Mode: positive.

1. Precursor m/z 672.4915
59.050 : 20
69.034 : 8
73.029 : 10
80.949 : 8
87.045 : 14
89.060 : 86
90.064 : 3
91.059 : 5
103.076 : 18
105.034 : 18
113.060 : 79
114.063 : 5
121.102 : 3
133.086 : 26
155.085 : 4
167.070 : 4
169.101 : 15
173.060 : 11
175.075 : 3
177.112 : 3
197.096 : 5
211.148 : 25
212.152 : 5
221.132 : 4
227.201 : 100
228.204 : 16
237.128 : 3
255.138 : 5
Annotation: Small ions: 113.060 C6H9O2+, 103.076 C5H11O2+, 89.060 C4H9O2+, 87.045 C4H7O2+, 73.029 C3H5O2+, 69.034 C4H5O+, 59.050 C3H7O+. Often a marker: 89.060 (polyethylene glycol unit); isomers are possible. Elutes at 14.5 min.

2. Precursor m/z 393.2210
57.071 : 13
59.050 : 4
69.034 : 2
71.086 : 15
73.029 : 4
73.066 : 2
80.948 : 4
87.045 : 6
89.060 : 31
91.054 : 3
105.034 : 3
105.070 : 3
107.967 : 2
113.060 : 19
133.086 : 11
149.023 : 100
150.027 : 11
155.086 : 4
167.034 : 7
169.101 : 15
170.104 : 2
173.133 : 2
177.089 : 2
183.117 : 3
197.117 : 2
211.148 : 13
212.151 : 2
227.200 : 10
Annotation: Small ions: 113.060 C6H9O2+, 89.060 C4H9O2+, 87.045 C4H7O2+, 71.086 C5H11+, 57.071 C4H9+. Often a marker: 89.060 (polyethylene glycol unit); isomers are possible. Elutes at 14.5 min.

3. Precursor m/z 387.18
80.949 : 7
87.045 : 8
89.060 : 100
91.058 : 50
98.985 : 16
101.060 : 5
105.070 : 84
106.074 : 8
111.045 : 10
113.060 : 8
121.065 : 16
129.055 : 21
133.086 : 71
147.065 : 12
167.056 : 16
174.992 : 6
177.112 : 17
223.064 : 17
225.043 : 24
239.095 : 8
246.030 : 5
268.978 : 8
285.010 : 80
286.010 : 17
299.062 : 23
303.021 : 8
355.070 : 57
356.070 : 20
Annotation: Small ions: 129.055 C6H9O3+, 121.065 C8H9O+, 113.060 C6H9O2+, 111.045 C6H7O2+, 105.070 C8H9+, 101.060 C5H9O2+, 89.060 C4H9O2+, 87.045 C4H7O2+. Often a marker: 89.060 (polyethylene glycol unit); isomers are possible. Elutes at 14.5 min.

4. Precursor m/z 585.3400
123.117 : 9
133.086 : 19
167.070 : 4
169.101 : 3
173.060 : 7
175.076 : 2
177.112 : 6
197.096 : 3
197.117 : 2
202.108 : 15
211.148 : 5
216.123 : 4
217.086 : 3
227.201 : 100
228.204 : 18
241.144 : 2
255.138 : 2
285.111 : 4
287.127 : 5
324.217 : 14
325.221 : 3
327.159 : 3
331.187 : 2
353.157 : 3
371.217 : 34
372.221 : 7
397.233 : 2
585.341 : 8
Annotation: Small ions: 123.117 C9H15+. Elutes at 14.5 min.

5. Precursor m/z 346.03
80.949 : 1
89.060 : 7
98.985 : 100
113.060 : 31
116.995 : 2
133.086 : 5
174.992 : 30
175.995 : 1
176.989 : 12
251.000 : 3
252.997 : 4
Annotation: Small ions: 113.060 C6H9O2+, 89.060 C4H9O2+. Elutes at 14.5 min.

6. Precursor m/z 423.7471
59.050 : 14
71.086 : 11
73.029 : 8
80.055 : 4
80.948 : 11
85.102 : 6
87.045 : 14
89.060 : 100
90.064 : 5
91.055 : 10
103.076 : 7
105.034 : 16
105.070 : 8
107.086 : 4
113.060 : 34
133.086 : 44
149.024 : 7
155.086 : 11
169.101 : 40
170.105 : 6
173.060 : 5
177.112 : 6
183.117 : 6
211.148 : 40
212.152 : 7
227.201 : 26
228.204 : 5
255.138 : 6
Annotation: Small ions: 169.101 C13H13+, 113.060 C6H9O2+, 105.070 C8H9+, 103.076 C5H11O2+, 91.055 C7H7+, 89.060 C4H9O2+, 87.045 C4H7O2+, 85.102 C6H13+, 73.029 C3H5O2+, 71.086 C5H11+, 59.050 C3H7O+. Often a marker: 89.060 (polyethylene glycol unit); isomers are possible. Elutes at 14.5 min.

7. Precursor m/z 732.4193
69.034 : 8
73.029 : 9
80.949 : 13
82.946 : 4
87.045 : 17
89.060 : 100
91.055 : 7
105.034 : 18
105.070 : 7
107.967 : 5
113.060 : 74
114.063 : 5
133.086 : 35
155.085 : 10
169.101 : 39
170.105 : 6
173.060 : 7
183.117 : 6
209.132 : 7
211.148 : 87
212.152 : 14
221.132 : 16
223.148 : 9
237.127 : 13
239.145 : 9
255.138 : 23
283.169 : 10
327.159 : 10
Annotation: Small ions: 113.060 C6H9O2+, 105.070 C8H9+, 91.055 C7H7+, 89.060 C4H9O2+, 87.045 C4H7O2+, 73.029 C3H5O2+, 69.034 C4H5O+. Often a marker: 89.060 (polyethylene glycol unit); isomers are possible. Elutes at 14.5 min.

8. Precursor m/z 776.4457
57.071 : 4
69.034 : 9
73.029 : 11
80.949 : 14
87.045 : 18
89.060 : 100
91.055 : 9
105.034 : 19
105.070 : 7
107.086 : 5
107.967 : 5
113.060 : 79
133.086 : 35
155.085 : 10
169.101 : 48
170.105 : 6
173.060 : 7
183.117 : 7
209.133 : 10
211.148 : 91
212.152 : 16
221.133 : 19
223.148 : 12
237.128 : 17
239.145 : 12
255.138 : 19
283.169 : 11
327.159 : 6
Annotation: Small ions: 169.101 C13H13+, 113.060 C6H9O2+, 105.070 C8H9+, 91.055 C7H7+, 89.060 C4H9O2+, 87.045 C4H7O2+, 73.029 C3H5O2+, 69.034 C4H5O+. Often a marker: 89.060 (polyethylene glycol unit); isomers are possible. Elutes at 14.5 min.

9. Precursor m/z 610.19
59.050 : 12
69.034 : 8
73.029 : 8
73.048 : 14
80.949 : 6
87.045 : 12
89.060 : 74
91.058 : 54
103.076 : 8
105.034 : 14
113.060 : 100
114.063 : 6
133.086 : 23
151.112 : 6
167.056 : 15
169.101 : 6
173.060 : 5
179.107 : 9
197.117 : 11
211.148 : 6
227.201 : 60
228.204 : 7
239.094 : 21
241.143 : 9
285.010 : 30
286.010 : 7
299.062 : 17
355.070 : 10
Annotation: Small ions: 169.101 C13H13+, 113.060 C6H9O2+, 103.076 C5H11O2+, 89.060 C4H9O2+, 87.045 C4H7O2+, 73.029 C3H5O2+, 69.034 C4H5O+, 59.050 C3H7O+. Often a marker: 89.060 (polyethylene glycol unit); isomers are possible. Elutes at 14.5 min.

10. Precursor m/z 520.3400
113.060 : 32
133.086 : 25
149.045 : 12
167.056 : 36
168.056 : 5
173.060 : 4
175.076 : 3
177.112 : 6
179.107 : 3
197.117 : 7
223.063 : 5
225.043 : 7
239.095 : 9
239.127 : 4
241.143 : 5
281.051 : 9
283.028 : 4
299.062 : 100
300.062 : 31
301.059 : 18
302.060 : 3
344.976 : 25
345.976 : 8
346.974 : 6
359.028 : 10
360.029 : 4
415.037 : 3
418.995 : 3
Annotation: Likely siloxane background ion. Elutes at 14.5 min.

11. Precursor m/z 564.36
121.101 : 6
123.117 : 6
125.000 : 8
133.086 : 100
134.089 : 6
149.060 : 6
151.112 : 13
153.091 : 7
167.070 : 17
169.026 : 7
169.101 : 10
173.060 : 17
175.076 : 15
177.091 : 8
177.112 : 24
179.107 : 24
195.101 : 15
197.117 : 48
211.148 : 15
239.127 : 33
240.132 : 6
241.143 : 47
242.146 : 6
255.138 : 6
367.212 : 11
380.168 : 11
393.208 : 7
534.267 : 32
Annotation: Small ions: 123.117 C9H15+, 121.101 C9H13+. Elutes at 14.5 min.

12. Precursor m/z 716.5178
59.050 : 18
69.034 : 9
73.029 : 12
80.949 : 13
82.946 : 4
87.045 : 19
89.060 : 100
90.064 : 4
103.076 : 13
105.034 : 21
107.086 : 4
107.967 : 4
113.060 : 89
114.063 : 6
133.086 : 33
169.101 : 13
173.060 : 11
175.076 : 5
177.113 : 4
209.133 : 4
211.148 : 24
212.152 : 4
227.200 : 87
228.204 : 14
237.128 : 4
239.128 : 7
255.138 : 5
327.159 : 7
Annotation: Small ions: 113.060 C6H9O2+, 103.076 C5H11O2+, 89.060 C4H9O2+, 87.045 C4H7O2+, 73.029 C3H5O2+, 69.034 C4H5O+, 59.050 C3H7O+. Often a marker: 89.060 (polyethylene glycol unit); isomers are possible. Elutes at 14.5 min.

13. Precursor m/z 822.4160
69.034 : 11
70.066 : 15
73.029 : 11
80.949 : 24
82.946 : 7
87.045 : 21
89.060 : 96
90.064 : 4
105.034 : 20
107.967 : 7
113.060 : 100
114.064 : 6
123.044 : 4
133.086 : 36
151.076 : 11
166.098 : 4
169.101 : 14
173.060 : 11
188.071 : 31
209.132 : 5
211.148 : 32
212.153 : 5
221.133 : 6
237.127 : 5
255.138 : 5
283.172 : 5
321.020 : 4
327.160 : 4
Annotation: Small ions: 113.060 C6H9O2+, 89.060 C4H9O2+, 87.045 C4H7O2+, 73.029 C3H5O2+, 70.066 C4H8N+, 69.034 C4H5O+. Often a marker: 89.060 (polyethylene glycol unit), 70.066 (proline immonium); isomers are possible. Elutes at 14.6 min.

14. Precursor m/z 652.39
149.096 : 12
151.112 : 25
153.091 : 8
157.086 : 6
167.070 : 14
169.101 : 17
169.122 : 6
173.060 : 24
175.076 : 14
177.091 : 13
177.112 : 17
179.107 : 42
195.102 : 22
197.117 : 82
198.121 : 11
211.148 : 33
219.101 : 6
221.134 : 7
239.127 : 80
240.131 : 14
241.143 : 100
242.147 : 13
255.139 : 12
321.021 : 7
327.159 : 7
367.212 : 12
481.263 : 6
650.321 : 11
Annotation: Small ions: 169.101 C13H13+, 157.086 C8H13O3+. Elutes at 14.6 min.

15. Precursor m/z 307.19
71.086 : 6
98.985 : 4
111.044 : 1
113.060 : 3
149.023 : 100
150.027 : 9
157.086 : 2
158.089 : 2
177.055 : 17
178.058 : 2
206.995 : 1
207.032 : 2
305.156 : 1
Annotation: Small ions: 71.086 C5H11+. Elutes at 14.6 min.

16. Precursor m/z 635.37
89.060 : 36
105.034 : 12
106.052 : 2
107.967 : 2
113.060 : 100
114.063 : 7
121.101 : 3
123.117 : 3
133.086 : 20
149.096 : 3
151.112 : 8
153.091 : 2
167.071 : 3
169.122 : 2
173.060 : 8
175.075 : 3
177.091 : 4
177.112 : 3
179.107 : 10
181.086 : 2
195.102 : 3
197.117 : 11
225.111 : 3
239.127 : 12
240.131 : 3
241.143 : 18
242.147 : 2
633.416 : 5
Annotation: Small ions: 113.060 C6H9O2+, 89.060 C4H9O2+. Often a marker: 89.060 (polyethylene glycol unit); isomers are possible. Elutes at 14.6 min.

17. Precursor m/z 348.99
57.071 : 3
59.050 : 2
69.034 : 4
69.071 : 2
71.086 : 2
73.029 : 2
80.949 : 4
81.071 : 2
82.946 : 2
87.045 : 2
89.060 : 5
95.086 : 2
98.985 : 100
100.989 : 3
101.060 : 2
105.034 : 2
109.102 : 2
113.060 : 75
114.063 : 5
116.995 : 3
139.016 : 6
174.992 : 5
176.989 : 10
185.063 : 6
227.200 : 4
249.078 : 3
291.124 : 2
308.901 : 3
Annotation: Small ions: 113.060 C6H9O2+, 89.060 C4H9O2+. Elutes at 14.6 min.

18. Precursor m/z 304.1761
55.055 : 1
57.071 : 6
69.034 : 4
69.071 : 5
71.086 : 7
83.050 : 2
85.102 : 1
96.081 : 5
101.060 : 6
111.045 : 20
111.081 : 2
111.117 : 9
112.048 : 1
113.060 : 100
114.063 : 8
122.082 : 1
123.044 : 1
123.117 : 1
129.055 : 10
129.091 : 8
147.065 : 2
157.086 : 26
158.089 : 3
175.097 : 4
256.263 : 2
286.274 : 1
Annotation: Small ions: 129.091 C7H13O2+, 129.055 C6H9O3+, 113.060 C6H9O2+, 111.117 C8H15+, 111.045 C6H7O2+, 101.060 C5H9O2+, 96.081 C6H10N+, 71.086 C5H11+, 69.071 C5H9+. Elutes at 14.6 min.

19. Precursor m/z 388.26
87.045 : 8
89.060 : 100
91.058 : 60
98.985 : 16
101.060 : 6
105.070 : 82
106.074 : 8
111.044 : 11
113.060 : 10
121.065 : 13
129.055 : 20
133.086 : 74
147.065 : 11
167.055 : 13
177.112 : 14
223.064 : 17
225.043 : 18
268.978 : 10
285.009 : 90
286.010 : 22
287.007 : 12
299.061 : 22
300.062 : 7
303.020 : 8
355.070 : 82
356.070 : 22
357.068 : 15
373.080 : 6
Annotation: Small ions: 129.055 C6H9O3+, 121.065 C8H9O+, 113.060 C6H9O2+, 111.044 C6H7O2+, 105.070 C8H9+, 101.060 C5H9O2+, 89.060 C4H9O2+, 87.045 C4H7O2+. Often a marker: 89.060 (polyethylene glycol unit); isomers are possible. Elutes at 14.7 min.

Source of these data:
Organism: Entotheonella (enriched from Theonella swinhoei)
Mass spectrometer: Q Exactive
Preparation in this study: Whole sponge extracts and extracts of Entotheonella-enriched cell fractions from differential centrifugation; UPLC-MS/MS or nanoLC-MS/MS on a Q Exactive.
Title: Theonella swinhoei (yellow chemotype) and Entotheonella enriched cell fractions
MassIVE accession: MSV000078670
